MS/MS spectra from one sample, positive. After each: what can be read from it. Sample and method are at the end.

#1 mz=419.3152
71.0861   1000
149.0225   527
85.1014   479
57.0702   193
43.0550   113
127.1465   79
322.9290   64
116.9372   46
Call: Tentatively Diisononyl phthalate, CC(C)CCCCCCOC(=O)c1ccccc1C(=O)OCCCCCCC(C)C or a related isomer (C26H42O4, [M+H]+). (p = 0.67).
Ranked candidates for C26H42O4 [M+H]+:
  Diisononyl phthalate, CC(C)CCCCCCOC(=O)c1ccccc1C(=O)OCCCCCCC(C)C, p=0.67
  Bis(3,5,5-trimethylhexyl) phthalate, CC(CCOC(=O)c1ccccc1C(=O)OCCC(C)CC(C)(C)C)CC(C)(C)C, p=0.08
  something else, p=0.25
Peaks:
  43.0550 = C3H7+
  57.0702 = C4H9+
  71.0861 = C5H11+
  85.1014 = C6H13+
  149.0225 = C8H5O3+

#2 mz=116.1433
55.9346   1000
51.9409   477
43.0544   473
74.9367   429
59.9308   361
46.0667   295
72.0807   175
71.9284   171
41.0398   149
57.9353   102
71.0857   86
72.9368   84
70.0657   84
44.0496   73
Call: Ion C7H18N+, likely [M+H]+ of C7H17N; structure open. Some main peaks are unassigned, so the spectrum may be mixed.

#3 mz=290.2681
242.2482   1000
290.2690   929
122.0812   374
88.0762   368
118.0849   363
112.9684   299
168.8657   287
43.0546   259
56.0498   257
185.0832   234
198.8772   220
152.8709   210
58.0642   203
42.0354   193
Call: Best ion formula, uncertain: C16H36NO3+. (p = 0.86).
Ranked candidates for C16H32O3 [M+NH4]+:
  16-hydroxypalmitic acid, O=C(O)CCCCCCCCCCCCCCCO, p=0.22
  hydroxyhexadecanoate, CCCCCCCCCCCCCCC(O)C(=O)O, p=0.04
  something else, p=0.74
Peaks:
  43.0546 = C3H7+
  56.0498 = C3H6N+
  58.0642 = C3H8N+
  88.0762 = C4H10NO+
  122.0812 = C4H12NO3+
  242.2482 = C15H32NO+
  290.2690 = C16H36NO3+ precursor

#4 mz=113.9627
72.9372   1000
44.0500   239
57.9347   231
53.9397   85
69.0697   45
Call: Reads as inorganic or metal-containing ion. (p = 0.80).

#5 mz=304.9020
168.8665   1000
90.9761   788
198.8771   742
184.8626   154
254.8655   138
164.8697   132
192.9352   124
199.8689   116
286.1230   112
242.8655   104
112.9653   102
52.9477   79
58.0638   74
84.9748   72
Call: Reads as inorganic or metal-containing ion. (p = 0.65).

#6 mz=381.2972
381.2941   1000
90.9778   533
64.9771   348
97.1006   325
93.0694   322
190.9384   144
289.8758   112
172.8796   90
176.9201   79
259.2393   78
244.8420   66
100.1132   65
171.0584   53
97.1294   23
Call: Fragments with one fitting formula: 97.1006 C7H13+, 93.0694 C7H9+.

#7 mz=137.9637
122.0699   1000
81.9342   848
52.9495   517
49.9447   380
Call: Reads as inorganic or metal-containing ion. (p = 0.65).

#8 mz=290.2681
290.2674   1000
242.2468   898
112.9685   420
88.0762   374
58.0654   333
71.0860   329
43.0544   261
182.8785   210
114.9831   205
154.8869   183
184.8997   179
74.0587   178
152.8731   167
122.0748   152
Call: Best ion formula, uncertain: C16H36NO3+.

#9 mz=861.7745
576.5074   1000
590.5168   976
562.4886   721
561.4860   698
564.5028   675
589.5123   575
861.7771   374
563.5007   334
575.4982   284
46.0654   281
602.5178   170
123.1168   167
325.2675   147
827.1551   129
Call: Fragments with one fitting formula: 123.1168 C9H15+, 46.0654 C2H8N+.

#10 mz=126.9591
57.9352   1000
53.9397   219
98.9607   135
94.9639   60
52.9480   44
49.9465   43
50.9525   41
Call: Reads as inorganic or metal-containing ion. (p = 0.80).

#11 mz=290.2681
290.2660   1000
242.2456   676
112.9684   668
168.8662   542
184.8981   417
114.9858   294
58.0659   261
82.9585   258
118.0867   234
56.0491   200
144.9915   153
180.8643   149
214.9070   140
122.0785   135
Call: Fragments with one fitting formula: 56.0491 C3H6N+.

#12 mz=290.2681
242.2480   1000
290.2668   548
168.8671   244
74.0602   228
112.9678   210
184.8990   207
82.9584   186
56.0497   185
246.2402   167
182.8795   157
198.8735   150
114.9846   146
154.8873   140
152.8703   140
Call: Composition C16H36NO3+; not identified further.

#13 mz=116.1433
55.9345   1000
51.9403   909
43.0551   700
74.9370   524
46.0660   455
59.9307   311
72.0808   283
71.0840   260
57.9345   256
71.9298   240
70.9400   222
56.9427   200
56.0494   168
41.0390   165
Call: Ion C7H18N+, likely [M+H]+ of C7H17N; structure open. Some main peaks are unassigned, so the spectrum may be mixed.

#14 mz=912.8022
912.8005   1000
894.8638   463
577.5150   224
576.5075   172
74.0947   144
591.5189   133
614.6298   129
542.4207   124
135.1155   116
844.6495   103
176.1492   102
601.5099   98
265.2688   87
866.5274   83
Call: Best ion formula, uncertain: C58H106NO6+.

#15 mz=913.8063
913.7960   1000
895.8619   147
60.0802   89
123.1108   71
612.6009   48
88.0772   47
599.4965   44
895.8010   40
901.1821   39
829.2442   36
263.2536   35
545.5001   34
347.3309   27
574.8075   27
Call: Fragments with one fitting formula: 60.0802 C3H10N+.

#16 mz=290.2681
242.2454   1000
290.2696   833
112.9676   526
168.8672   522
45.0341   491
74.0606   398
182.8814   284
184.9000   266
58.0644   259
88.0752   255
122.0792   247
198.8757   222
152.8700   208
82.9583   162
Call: Best ion formula, uncertain: C16H36NO3+. Some main peaks are unassigned, so the spectrum may be mixed.

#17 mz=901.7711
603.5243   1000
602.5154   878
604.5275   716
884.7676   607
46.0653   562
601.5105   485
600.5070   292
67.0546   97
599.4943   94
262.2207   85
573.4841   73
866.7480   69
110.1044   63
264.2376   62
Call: Fragments with one fitting formula: 67.0546 C5H7+, 46.0653 C2H8N+.

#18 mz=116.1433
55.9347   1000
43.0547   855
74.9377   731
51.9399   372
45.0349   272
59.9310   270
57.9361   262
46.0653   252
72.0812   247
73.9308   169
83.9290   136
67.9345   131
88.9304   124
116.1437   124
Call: Ion C7H18N+, likely [M+H]+ of C7H17N; structure open. Some main peaks are unassigned, so the spectrum may be mixed.

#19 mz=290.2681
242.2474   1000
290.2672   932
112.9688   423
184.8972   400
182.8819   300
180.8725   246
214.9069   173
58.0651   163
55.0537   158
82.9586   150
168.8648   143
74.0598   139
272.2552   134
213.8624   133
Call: Best ion formula, uncertain: C16H36NO3+.

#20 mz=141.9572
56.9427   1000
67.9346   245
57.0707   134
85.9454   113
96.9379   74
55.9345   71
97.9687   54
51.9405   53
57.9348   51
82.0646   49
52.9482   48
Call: Reads as inorganic or metal-containing ion. (p = 0.80).

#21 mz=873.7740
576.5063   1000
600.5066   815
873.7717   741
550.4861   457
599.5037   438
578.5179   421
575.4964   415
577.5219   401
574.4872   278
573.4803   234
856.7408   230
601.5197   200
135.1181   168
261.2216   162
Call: Unassigned.

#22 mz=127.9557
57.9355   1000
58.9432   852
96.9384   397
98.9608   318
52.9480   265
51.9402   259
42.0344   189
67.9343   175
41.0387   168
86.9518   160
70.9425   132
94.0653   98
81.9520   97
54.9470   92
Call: Reads as inorganic or metal-containing ion. (p = 0.80).

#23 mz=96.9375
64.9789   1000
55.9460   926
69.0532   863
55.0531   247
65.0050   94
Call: Reads as inorganic or metal-containing ion. (p = 0.80).

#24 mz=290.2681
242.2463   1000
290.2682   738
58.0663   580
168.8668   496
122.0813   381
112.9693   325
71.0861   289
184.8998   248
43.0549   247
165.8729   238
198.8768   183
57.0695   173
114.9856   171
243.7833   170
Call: Best ion formula, uncertain: C16H36NO3+.

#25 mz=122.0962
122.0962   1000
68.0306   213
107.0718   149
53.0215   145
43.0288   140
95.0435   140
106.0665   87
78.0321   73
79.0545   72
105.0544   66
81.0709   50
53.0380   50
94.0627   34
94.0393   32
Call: Ion C8H12N+, likely [M+H]+ of C8H11N; structure open.

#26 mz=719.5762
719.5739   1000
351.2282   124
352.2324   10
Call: Likely the lipid CE 22:6 (C49H76O2, [M+Na]+). (p = 0.79).
Peaks:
  351.2282 = C22H32NaO2+
  719.5739 = C49H76NaO2+ precursor

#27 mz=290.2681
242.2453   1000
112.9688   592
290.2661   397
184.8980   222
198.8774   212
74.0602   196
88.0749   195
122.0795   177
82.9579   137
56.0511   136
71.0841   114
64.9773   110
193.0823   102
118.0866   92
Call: Best ion formula, uncertain: C16H36NO3+. A better scan would help confirm this. Some main peaks are unassigned, so the spectrum may be mixed.

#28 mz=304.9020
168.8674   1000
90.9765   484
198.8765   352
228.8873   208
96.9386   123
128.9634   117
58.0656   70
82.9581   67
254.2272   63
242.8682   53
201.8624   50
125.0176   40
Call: Reads as inorganic or metal-containing ion. (p = 0.80).

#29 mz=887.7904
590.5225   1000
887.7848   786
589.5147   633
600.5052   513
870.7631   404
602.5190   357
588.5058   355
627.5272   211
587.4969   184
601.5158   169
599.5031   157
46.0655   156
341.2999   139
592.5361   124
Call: Losses from the precursor: NH3 to 870.7631. Fragments with one fitting formula: 46.0655 C2H8N+.

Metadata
Organism or sample type: Homo sapiens
Acquired on: 6545 Q-TOF LC/MS
Dataset: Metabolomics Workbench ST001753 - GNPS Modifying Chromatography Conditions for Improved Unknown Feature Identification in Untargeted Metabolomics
